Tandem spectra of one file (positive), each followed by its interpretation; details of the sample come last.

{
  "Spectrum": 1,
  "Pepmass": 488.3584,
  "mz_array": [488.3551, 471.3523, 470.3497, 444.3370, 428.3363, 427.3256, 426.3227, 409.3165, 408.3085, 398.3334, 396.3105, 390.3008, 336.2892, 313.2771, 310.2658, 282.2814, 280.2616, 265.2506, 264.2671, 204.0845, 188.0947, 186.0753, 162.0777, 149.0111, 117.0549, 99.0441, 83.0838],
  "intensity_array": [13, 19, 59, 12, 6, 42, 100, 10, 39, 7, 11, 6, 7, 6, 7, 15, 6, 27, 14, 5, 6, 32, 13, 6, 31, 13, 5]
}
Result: By mass alone: 117.0549 C5H9O3+, 99.0441 C5H7O2+. RT 456 s.

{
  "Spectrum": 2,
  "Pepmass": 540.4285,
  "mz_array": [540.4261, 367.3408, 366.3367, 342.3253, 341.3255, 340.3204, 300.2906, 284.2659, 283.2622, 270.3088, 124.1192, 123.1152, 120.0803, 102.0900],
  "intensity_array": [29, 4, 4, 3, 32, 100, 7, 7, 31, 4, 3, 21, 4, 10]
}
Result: Likely formula C31H57NO6 ([M+H]+, ion C31H58NO6+). RT 477 s.
Candidates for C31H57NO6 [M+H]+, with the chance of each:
CCCCCCCCCCCCCCCC(=O)OCCN1C(C)(C)CC(OC(=O)CCC(=O)O)CC1(C)C (in silico), p=23%
something else, p=77%
Peaks:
283.2622 C18H35O2+
340.3204 C21H42NO2+
540.4261 C31H58NO6+ precursor

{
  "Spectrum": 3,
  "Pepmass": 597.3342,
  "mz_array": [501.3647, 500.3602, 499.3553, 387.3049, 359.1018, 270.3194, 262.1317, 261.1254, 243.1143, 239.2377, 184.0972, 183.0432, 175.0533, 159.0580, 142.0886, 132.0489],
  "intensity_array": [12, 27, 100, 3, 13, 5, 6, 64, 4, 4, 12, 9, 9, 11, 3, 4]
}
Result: Tentatively hexadecanoyl-4'-phosphopantetheine, CCCCCCCCCCCCCCCC(=O)SCCNC(=O)CCNC(=O)C(O)C(C)(C)COP(=O)(O)O or a related isomer (C27H53N2O8PS, [M+H]+). RT 478 s.
Candidates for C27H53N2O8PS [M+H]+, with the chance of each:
hexadecanoyl-4'-phosphopantetheine, CCCCCCCCCCCCCCCC(=O)SCCNC(=O)CCNC(=O)C(O)C(C)(C)COP(=O)(O)O, p=64%
something else, p=36%
Peaks:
159.0580 C6H11N2OS+
184.0972 C9H14NO3+
243.1143 C12H20O3P+
359.1018 C11H24N2O7PS+
499.3553 C27H51N2O4S+ (loss of H3PO4)

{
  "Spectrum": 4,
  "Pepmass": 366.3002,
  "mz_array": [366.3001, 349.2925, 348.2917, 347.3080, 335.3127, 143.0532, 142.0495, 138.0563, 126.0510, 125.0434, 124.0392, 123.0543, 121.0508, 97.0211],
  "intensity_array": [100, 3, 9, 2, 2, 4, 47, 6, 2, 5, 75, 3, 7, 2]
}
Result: Ion formula probably C22H40NO3+. Another ion of the same compound would help confirm this. RT 513 s.

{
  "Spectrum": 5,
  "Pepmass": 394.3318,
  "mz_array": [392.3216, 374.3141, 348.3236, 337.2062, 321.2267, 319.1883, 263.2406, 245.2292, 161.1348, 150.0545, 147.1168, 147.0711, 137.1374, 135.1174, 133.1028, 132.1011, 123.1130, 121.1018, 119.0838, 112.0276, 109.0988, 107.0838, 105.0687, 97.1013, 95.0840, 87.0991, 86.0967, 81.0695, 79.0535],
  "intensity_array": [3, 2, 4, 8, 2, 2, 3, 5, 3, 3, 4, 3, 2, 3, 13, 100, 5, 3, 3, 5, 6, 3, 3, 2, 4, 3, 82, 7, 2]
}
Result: Likely the lipid FA 18:2 amide of leucine (C24H43NO3, [M+H]+). A better scan would help confirm this. RT 516 s.
Peaks:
81.0695 C6H9+
86.0967 C5H12N+
132.1011 C6H14NO2+

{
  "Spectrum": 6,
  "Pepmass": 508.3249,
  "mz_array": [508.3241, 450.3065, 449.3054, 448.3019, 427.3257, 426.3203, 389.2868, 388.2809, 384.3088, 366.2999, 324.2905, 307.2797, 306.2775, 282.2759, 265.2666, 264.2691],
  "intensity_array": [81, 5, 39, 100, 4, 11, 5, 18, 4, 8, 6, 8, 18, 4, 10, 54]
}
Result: Tentatively [(2S,3S,4R)-2-acetamido-3,4-diacetyloxyoctadecyl] acetate, CCCCCCCCCCCCCCC(OC(C)=O)C(OC(C)=O)C(COC(C)=O)NC(C)=O or a related isomer (C26H47NO7, [M+Na]+). Class: Carboxylic acids and derivatives. RT 534 s.
Candidates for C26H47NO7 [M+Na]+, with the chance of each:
[(2S,3S,4R)-2-acetamido-3,4-diacetyloxyoctadecyl] acetate, CCCCCCCCCCCCCCC(OC(C)=O)C(OC(C)=O)C(COC(C)=O)NC(C)=O, p=33%
CC(=O)NC(COC(C)=O)C(OC(C)=O)C(CCCCCCCCCCCC(C)C)OC(C)=O (in silico), p=7%
[(2R,3R,6S)-2-acetamido-3,6-diacetyloxyoctadecyl] acetate, CCCCCCCCCCCCC(CCC(OC(C)=O)C(COC(C)=O)NC(C)=O)OC(C)=O, p=5%
something else, p=55%
Peaks:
264.2691 C18H34N+
366.2999 C22H40NO3+ (loss of C4H7NaO4)
388.2809 C22H39NNaO3+ (loss of C4H8O4)
426.3203 C24H44NO5+ (loss of C2H3NaO2)
448.3019 C24H43NNaO5+ (loss of C2H4O2)
508.3241 C26H47NNaO7+ precursor

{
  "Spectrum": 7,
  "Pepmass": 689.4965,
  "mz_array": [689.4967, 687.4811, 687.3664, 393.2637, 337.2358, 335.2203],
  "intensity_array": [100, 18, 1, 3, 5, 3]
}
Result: Candidate ion formulas, none certain: C41H69O8+, score 0.18. RT 536 s.

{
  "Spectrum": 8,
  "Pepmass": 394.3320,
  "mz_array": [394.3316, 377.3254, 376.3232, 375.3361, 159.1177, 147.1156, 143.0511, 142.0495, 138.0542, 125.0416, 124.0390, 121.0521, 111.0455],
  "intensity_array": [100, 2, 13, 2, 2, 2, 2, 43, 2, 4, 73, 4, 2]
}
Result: Ion formula probably C24H44NO3+. RT 552 s.
Peaks:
124.0390 C6H6NO2+
142.0495 C6H8NO3+
394.3316 C24H44NO3+ precursor

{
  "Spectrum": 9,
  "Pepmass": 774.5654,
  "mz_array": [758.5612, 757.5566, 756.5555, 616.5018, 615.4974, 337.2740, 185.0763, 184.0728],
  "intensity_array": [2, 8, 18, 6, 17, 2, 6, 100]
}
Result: A weak lead: PC 34:2;O, C42H80NO9P, [M+H]+. RT 580 s.
Peaks:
184.0728 C5H15NO4P+
615.4974 C39H67O5+ (loss of C3H14NO4P)
756.5555 C42H79NO8P+ (loss of H2O)

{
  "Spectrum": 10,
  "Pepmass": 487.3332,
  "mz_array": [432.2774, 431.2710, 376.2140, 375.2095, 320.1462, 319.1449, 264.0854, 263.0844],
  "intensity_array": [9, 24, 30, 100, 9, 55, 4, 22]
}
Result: Likely formula C30H47O3P ([M+H]+, ion C30H48O3P+). RT 602 s.

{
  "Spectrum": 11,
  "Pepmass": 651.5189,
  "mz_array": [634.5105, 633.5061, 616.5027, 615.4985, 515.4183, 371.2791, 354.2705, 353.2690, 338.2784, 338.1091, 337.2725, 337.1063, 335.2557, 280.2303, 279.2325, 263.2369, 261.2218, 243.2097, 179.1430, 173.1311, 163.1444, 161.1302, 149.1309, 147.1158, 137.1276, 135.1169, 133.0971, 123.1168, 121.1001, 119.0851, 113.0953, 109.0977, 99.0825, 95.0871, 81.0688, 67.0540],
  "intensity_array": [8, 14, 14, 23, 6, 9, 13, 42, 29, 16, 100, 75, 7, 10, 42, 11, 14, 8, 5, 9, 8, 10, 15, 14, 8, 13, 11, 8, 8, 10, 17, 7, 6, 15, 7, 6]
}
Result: Ion formula probably C39H71O7+. RT 603 s.
Peaks:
67.0540 C5H7+
81.0688 C6H9+
113.0953 C7H13O+
119.0851 C9H11+
121.1001 C9H13+
123.1168 C9H15+
135.1169 C10H15+
147.1158 C11H15+
179.1430 C12H19O+
243.2097 C18H27+
261.2218 C18H29O+
263.2369 C18H31O+
279.2325 C18H31O2+
337.2725 C21H37O3+
353.2690 C21H37O4+
371.2791 C21H39O5+
615.4985 C39H67O5+ (loss of 2 H2O)
616.5027 C39H68O5+•
633.5061 C39H69O6+ (loss of H2O)

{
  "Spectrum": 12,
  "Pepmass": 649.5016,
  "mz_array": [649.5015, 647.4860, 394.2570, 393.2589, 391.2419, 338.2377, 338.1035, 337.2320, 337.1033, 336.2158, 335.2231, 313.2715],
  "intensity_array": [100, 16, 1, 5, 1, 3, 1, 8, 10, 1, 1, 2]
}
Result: Ion formula probably C37H70NaO7+. RT 620 s.

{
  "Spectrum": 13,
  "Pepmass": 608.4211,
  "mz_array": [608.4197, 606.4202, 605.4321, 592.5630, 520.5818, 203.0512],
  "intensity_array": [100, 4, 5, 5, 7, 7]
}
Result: Ion formula probably C36H60NNaO3P+. Another ion of the same compound would help confirm this. RT 675 s.

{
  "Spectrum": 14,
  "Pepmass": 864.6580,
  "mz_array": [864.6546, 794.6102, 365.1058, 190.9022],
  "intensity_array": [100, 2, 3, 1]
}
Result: A weak lead: HexCer 42:2;O4, C48H91NO10, [M+Na]+. Another ion of the same compound would help confirm this. RT 681 s.

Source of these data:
Source given for the study: food metagenome
Mass spectrometer: maXis
Extract: ethanol
Material: food and beverage
Method: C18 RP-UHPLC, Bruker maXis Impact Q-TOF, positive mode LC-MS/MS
Study: Global Foodomics dataset 3500
Repository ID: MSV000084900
